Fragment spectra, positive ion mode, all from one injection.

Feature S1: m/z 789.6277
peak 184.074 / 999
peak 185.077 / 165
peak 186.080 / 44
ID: Probably PC 36:1, C44H86NO8P, as [M+H]+. What was isolated is the M+1 isotope of that ion. (p = 0.90). tR 7.0 min.

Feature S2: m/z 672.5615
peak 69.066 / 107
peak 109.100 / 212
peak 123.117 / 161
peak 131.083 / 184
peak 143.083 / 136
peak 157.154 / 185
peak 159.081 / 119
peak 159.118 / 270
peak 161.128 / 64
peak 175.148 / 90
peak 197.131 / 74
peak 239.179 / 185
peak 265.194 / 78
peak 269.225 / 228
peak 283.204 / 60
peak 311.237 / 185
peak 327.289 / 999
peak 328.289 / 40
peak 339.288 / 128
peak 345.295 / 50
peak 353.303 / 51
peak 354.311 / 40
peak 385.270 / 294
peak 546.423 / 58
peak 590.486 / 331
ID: Tentative composition C42H74NO5+. tR 6.7 min.
Fragment ions: 123.117 = C9H15+; 159.081 = C11H11O+; 175.148 = C13H19+; 239.179 = C18H23+; 265.194 = C20H25+; 269.225 = C20H29+; 283.204 = C20H27O+; 311.237 = C22H31O+; 327.289 = C20H39O3+; 339.288 = C21H39O3+; 353.303 = C22H41O3+; 590.486 = C37H66O5+•

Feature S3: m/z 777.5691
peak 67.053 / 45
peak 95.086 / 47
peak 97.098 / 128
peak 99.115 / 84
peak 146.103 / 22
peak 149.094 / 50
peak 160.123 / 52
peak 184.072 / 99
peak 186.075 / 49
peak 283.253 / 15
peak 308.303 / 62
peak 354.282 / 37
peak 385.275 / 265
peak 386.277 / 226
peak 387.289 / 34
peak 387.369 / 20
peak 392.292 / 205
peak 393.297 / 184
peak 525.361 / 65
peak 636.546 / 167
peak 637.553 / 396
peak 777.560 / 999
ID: Precursor loses C2H8NO4P to 636.546. Fragments with one fitting formula: 95.086 C7H11+, 67.053 C5H7+. No formula scored well. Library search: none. tR 6.7 min.

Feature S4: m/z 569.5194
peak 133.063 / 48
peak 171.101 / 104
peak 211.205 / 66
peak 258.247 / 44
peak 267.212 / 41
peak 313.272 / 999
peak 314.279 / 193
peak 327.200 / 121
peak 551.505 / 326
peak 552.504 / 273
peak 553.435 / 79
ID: C35H69O5+; most likely C35H68O5 as [M+H]+. No structure assigned. (p = 0.96). tR 7.0 min.
Fragment ions: 171.101 = C9H15O3+; 211.205 = C14H27O+; 267.212 = C20H27+; 313.272 = C19H37O3+; 551.505 = C35H67O4+ (H2O lost)

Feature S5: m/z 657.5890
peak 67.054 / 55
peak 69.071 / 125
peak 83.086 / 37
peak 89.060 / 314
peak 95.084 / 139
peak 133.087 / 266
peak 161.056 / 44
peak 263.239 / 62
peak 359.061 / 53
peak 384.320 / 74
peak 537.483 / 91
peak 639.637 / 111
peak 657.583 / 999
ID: Fragments with one fitting formula: 133.087 C6H13O3+, 89.060 C4H9O2+, 83.086 C6H11+, 67.054 C5H7+. No formula scored well. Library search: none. tR 7.2 min.

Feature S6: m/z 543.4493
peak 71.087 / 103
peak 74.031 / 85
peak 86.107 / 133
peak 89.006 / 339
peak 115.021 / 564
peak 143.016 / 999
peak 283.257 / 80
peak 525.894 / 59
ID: [M+H]+ of C32H62O4S; a weak lead is dodecyl 3-(3-oxo-3-tetradecoxypropyl)sulfanylpropanoate, CCCCCCCCCCCCCCOC(=O)CCSCCC(=O)OCCCCCCCCCCCC or something close to it. A better scan would help confirm this. (p = 0.64). tR 6.8 min.
Fragment ions: 89.006 = C3H5OS+; 115.021 = C5H7OS+; 143.016 = C6H7O2S+
Candidates for C32H62O4S [M+H]+, with the chance of each: dodecyl 3-(3-oxo-3-tetradecoxypropyl)sulfanylpropanoate, CCCCCCCCCCCCCCOC(=O)CCSCCC(=O)OCCCCCCCCCCCC: 0.64; something else: 0.36

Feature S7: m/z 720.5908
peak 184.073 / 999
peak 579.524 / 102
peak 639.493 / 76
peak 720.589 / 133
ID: Tentative composition C40H83NO7P+. A better scan would help confirm this. (p = 0.72). tR 6.7 min.
Fragment ions: 184.073 = C5H15NO4P+; 720.589 = C40H83NO7P+ (precursor)

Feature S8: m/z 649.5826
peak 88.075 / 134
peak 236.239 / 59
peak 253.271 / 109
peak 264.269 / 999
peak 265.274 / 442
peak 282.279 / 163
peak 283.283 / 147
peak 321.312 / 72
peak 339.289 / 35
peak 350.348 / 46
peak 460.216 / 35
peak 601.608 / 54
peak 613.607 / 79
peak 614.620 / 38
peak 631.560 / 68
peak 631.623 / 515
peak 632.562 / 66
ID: Tentative composition C41H77O5+. Another ion of the same compound would help confirm this. Some main peaks are unassigned, so the spectrum may be mixed. tR 7.2 min.

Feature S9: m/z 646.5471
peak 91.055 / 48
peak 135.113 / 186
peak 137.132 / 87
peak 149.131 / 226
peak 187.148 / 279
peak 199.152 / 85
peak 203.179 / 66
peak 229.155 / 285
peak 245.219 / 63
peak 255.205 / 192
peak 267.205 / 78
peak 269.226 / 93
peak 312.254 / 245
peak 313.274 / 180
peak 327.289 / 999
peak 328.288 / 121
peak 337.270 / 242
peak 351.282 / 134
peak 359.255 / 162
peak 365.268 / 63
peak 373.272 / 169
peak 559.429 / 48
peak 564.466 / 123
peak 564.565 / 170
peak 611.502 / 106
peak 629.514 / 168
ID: Tentative composition C40H72NO5+. Class: Glycerolipids. (p = 0.86). tR 6.7 min.
Fragment ions: 91.055 = C7H7+; 137.132 = C10H17+; 187.148 = C14H19+; 203.179 = C15H23+; 269.226 = C20H29+; 312.254 = C18H34NO3+; 313.274 = C19H37O3+; 327.289 = C20H39O3+; 359.255 = C23H35O3+; 365.268 = C22H37O4+; 373.272 = C24H37O3+; 611.502 = C40H67O4+ (H2O + NH3 lost); 629.514 = C40H69O5+ (NH3 lost)

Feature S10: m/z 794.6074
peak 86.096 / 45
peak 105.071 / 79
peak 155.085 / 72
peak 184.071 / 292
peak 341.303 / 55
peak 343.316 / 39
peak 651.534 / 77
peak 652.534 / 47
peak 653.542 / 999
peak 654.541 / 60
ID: Tentative composition C46H85NO7P+. A better scan would help confirm this. (p = 0.81). tR 6.5 min.
Fragment ions: 86.096 = C5H12N+; 105.071 = C8H9+; 155.085 = C12H11+; 341.303 = C21H41O3+

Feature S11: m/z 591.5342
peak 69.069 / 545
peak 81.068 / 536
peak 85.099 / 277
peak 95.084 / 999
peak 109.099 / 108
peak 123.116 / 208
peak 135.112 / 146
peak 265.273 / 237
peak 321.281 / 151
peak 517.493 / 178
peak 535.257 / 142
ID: Tentative composition C36H72NaO4+. A better scan would help confirm this. (p = 0.68). tR 7.1 min.
Fragment ions: 69.069 = C5H9+; 95.084 = C7H11+; 123.116 = C9H15+; 517.493 = C33H66NaO2+ (C3H6O2 lost)

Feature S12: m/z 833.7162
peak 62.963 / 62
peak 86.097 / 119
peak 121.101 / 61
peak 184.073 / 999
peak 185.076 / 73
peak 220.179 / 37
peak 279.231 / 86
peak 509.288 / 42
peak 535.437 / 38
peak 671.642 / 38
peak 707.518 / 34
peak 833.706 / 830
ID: Tentative composition C47H98N2O7P+. (p = 0.75). tR 7.1 min.
Fragment ions: 86.097 = C5H12N+; 121.101 = C9H13+; 184.073 = C5H15NO4P+; 279.231 = C18H31O2+; 833.706 = C47H98N2O7P+ (precursor)

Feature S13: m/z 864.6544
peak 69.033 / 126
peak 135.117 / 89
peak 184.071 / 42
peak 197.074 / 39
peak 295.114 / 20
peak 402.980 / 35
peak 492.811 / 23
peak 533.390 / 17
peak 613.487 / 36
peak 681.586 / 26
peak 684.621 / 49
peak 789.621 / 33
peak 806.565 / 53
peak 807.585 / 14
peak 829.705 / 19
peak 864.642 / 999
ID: Probably PC 40:2, C48H92NO8P, as [M+Na]+. Another ion of the same compound would help confirm this. (p = 0.88). tR 7.0 min.
Fragment ions: 69.033 = C4H5O+; 135.117 = C10H15+; 806.565 = C44H82NNaO8P+ (C4H10 lost); 807.585 = C45H85NaO8P+ (C3H7N lost); 864.642 = C48H92NNaO8P+ (precursor)

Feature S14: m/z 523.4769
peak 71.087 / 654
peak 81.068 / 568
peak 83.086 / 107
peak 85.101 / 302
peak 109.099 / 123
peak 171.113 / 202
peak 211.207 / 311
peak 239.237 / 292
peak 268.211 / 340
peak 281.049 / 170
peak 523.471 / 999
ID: Tentative composition C33H63O4+. tR 6.7 min.

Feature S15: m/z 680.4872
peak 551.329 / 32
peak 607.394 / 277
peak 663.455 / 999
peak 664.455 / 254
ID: Likely Tris(2,4-di-tert-butylphenyl)phosphate, CC(C)(C)c1ccc(OP(=O)(Oc2ccc(C(C)(C)C)cc2C(C)(C)C)Oc2ccc(C(C)(C)C)cc2C(C)(C)C)c(C(C)(C)C)c1 (C42H63O4P, [M+NH4]+). A better scan would help confirm this. (p = 0.75). tR 6.6 min.
Fragment ions: 607.394 = C38H56O4P+ (C4H11N lost); 663.455 = C42H64O4P+ (NH3 lost)
Candidates for C42H63O4P [M+NH4]+, with the chance of each: Tris(2,4-di-tert-butylphenyl)phosphate, CC(C)(C)c1ccc(OP(=O)(Oc2ccc(C(C)(C)C)cc2C(C)(C)C)Oc2ccc(C(C)(C)C)cc2C(C)(C)C)c(C(C)(C)C)c1: 0.75; something else: 0.25

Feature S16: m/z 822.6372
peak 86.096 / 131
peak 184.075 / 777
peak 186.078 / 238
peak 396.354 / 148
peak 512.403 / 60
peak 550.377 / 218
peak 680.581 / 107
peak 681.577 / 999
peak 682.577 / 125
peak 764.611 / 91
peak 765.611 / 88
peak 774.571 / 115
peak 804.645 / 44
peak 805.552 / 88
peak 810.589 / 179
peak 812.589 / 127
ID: Lipid PC O-40:5 (C48H88NO7P, [M+H]+); chains and positions are not fixed. A better scan would help confirm this. (p = 0.90). tR 6.8 min.
Fragment ions: 86.096 = C5H12N+; 184.075 = C12H10NO+; 550.377 = C32H55O5P+•; 765.611 = C46H86O6P+ (C2H3NO lost)

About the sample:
Mass spectrometer: 6560 Q-TOF LC/MS
Preparation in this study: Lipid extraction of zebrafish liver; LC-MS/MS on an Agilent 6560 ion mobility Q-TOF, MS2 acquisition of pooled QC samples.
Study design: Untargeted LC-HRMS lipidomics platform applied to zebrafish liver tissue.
This injection: run type: pooled QC
Title: Lipidomics of zebrafish liver tissues
Keywords: lipidomics
